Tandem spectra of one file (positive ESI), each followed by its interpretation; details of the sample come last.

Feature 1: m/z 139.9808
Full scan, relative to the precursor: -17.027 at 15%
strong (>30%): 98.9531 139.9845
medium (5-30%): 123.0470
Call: Reads as inorganic or metal-containing ion. This scan alone may not settle the call. (p = 0.78). Elutes at 799 s. Collision energy 5.

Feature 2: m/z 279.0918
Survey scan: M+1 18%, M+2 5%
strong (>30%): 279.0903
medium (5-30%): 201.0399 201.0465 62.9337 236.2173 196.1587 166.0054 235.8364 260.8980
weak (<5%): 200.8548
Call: Ion formula C18H16OP+; adduct and structure open. This scan alone may not settle the call. Elutes at 805 s. Collision energy 5.

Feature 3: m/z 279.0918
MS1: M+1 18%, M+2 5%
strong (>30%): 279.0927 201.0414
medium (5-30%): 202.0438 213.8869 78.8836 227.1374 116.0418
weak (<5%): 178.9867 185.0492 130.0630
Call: Ion formula C18H16OP+; adduct and structure open. This scan alone may not settle the call. Elutes at 805 s. Collision energy 5.

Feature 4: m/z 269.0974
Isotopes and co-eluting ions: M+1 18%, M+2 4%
strong (>30%): 269.0977 [C17H17OS+ (precursor)]
medium (5-30%): 241.0655 [C15H13OS+ loss of C2H4]
weak (<5%): 86.8854 213.0310 240.0531 242.0687 231.1673 199.8360 254.0760 262.2655
Call: 2,4-Diethyl-thioxanthen-9-one, CCc1cc(CC)c2sc3ccccc3c(=O)c2c1; C17H16OS, [M+H]+. No standard was run. Likely class: Benzothiophenes. This scan alone may not settle the call. (p = 0.93). Elutes at 806 s. Collision energy 5.
Candidates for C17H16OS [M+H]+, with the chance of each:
2,4-Diethyl-thioxanthen-9-one, CCc1cc(CC)c2sc3ccccc3c(=O)c2c1 (0.93)
other (0.07)

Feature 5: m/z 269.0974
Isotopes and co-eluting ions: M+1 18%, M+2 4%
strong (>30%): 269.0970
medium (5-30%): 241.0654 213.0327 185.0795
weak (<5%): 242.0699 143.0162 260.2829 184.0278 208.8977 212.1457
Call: Likely 2,4-Diethyl-thioxanthen-9-one, CCc1cc(CC)c2sc3ccccc3c(=O)c2c1 (C17H16OS, [M+H]+). Elutes at 806 s. Collision energy 5.

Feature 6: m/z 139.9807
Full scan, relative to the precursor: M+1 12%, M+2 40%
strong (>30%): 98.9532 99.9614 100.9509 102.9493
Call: Reads as inorganic or metal-containing ion. (p = 0.80). Elutes at 810 s. Collision energy 5.

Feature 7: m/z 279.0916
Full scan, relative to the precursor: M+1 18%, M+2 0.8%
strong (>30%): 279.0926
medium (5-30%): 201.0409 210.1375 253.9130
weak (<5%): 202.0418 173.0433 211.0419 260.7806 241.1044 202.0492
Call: Ion formula C18H16OP+; adduct and structure open. This scan alone may not settle the call. Elutes at 815 s. Collision energy 5.

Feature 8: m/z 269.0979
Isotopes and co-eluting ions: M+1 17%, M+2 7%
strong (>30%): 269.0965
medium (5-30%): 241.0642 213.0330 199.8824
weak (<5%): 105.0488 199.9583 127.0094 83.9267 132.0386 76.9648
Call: Ion formula probably C17H17OS+. This scan alone may not settle the call. Elutes at 817 s. Collision energy 5.

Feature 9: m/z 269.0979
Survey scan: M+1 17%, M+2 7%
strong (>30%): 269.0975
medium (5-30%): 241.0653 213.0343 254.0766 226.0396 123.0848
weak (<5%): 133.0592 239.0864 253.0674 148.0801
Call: Likely 2,4-Diethyl-thioxanthen-9-one, CCc1cc(CC)c2sc3ccccc3c(=O)c2c1 (C17H16OS, [M+H]+). Elutes at 817 s. Collision energy 5.

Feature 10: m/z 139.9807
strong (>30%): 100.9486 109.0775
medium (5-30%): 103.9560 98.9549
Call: Reads as inorganic or metal-containing ion. This scan alone may not settle the call. (p = 0.78) The spectrum may be mixed. Elutes at 820 s. Collision energy 5.

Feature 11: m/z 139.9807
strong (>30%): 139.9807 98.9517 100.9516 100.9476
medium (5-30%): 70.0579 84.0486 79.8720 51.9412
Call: Reads as inorganic or metal-containing ion. This scan alone may not settle the call. (p = 0.77) The spectrum may be mixed. Elutes at 820 s. Collision energy 5.

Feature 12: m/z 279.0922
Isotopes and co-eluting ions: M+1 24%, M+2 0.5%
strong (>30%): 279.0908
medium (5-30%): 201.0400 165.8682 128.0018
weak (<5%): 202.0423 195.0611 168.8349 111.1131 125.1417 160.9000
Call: Ion formula C18H16OP+; adduct and structure open. This scan alone may not settle the call. Elutes at 825 s. Collision energy 5.

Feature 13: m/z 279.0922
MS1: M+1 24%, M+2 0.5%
strong (>30%): 279.0907 [C18H16OP+ (precursor)] 201.0432 [C12H10OP+ loss of C6H6]
medium (5-30%): 202.0438
weak (<5%): 128.1004 172.7903 263.0802 258.7531 264.7568 265.2502 239.1370
Call: Tentatively Triphenylphosphine oxide, O=P(c1ccccc1)(c1ccccc1)c1ccccc1 or a related isomer (C18H15OP, [M+H]+). (p = 0.65). Elutes at 825 s. Collision energy 5.
Candidates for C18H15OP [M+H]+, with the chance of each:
Triphenylphosphine oxide, O=P(c1ccccc1)(c1ccccc1)c1ccccc1 (0.43)
other (0.57)

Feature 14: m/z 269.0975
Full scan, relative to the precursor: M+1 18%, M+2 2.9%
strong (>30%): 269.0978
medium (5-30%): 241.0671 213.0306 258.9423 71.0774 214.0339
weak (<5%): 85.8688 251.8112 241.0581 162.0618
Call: Ion formula probably C17H17OS+. This scan alone may not settle the call. Elutes at 827 s. Collision energy 5.

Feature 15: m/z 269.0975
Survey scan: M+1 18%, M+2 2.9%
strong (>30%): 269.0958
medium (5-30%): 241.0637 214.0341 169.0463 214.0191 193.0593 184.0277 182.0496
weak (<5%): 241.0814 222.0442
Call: Ion formula probably C17H17OS+. This scan alone may not settle the call. Elutes at 827 s. Collision energy 5.

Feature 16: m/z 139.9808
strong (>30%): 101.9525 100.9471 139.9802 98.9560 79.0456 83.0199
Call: Reads as inorganic or metal-containing ion. (p = 0.80) The spectrum may be mixed. Elutes at 831 s. Collision energy 5.

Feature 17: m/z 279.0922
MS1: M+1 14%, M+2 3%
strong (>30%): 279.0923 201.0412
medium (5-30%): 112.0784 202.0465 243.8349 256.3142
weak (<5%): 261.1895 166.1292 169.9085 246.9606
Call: Ion formula C18H16OP+; adduct and structure open. This scan alone may not settle the call. Elutes at 835 s. Collision energy 5.

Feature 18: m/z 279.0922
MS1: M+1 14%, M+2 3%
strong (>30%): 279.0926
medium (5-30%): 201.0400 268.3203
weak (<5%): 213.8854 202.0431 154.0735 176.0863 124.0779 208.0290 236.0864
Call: Likely formula C18H15OP ([M+H]+, ion C18H16OP+). Elutes at 835 s. Collision energy 5.

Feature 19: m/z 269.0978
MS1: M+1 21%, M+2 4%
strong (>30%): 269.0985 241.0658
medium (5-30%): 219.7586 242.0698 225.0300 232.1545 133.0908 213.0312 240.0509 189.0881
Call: Likely 2,4-Diethyl-thioxanthen-9-one, CCc1cc(CC)c2sc3ccccc3c(=O)c2c1 (C17H16OS, [M+H]+). Elutes at 837 s. Collision energy 5.

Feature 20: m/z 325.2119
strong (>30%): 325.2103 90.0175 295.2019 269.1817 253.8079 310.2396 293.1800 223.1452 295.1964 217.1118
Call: Neutral losses: CH2O to 295.2019. Candidate ion formulas, none certain: C17H29N2O4+ (42% of fragment height). The spectrum may be mixed. Elutes at 839 s. Collision energy 5.

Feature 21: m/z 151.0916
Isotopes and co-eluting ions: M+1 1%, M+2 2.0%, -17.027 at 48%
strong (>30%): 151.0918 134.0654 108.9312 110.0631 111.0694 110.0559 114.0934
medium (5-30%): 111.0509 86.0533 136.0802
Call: Neutral losses: NH3 to 134.0654. Elutes at 843 s. Collision energy 5.

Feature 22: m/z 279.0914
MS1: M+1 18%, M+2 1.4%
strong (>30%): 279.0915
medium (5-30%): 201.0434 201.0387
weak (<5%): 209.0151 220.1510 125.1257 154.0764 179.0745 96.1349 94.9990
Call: Ion formula C18H16OP+; adduct and structure open. This scan alone may not settle the call. Elutes at 846 s. Collision energy 5.

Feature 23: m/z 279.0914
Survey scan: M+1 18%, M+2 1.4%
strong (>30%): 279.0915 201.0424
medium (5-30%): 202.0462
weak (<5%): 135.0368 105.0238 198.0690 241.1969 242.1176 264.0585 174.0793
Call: Ion formula C18H16OP+; adduct and structure open. This scan alone may not settle the call. Elutes at 846 s. Collision energy 5.

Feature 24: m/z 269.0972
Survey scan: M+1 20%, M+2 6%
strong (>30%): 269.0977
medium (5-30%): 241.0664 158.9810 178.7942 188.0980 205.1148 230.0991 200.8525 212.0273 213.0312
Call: Ion formula C17H17OS+; adduct and structure open. This scan alone may not settle the call. Elutes at 848 s. Collision energy 5.

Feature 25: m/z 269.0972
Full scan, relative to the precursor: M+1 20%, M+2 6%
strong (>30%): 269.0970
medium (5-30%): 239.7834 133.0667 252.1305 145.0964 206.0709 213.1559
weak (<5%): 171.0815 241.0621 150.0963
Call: Ion formula probably C17H17OS+. This scan alone may not settle the call. Elutes at 848 s. Collision energy 5.

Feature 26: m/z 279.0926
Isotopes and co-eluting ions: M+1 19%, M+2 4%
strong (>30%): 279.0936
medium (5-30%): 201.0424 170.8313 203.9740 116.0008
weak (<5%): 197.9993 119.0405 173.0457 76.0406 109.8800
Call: Ion formula C18H16OP+; adduct and structure open. This scan alone may not settle the call. Elutes at 857 s. Collision energy 5.

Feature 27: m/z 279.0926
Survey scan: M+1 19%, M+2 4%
strong (>30%): 279.0905 [C18H16OP+ (precursor)] 201.0435 [C12H10OP+ loss of C6H6]
medium (5-30%): 202.0423 158.0493
weak (<5%): 236.2699 264.0676 185.0793 241.1122 199.0902 144.9900
Call: Tentatively Triphenylphosphine oxide, O=P(c1ccccc1)(c1ccccc1)c1ccccc1 (C18H15OP, [M+H]+). (p = 0.56). Elutes at 857 s. Collision energy 5.
Candidates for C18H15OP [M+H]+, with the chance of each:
Triphenylphosphine oxide, O=P(c1ccccc1)(c1ccccc1)c1ccccc1 (0.56)
other (0.44)

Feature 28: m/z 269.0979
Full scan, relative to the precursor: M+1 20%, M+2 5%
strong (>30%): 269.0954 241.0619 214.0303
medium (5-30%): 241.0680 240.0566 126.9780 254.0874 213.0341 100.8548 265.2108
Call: Ion formula probably C17H17OS+. This scan alone may not settle the call. Some main peaks are unassigned, so the spectrum may be mixed. Elutes at 858 s. Collision energy 5.

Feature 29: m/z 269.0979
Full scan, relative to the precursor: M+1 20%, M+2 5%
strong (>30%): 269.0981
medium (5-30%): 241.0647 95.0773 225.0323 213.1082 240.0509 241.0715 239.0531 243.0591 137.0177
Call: Ion formula probably C17H17OS+. This scan alone may not settle the call. Elutes at 858 s. Collision energy 5.

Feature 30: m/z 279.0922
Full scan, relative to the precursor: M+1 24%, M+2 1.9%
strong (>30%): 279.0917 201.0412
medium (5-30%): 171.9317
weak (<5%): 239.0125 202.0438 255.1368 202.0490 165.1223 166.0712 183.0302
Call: Ion formula C18H16OP+; adduct and structure open. Elutes at 867 s. Collision energy 5.

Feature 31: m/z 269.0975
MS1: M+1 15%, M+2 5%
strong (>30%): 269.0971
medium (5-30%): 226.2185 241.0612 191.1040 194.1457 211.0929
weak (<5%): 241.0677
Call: Ion formula probably C17H17OS+. This scan alone may not settle the call. Elutes at 870 s. Collision energy 5.

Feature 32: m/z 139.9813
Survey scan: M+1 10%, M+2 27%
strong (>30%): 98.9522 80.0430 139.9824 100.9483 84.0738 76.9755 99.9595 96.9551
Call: Reads as inorganic or metal-containing ion. This scan alone may not settle the call. (p = 0.78). Elutes at 872 s. Collision energy 5.

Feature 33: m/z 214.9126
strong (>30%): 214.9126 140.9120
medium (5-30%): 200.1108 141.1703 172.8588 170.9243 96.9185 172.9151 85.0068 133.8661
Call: Neutral losses: CO2 to 170.9243, C2H2O3 to 140.9120. Elutes at 876 s. Collision energy 5.

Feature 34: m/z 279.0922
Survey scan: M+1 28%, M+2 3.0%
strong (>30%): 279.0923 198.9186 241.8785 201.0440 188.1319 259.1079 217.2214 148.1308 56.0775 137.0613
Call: Ion formula probably C18H16OP+. This scan alone may not settle the call. Some main peaks are unassigned, so the spectrum may be mixed. Elutes at 878 s. Collision energy 5.

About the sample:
Mass spectrometer: Waters SYNAPT G2-S
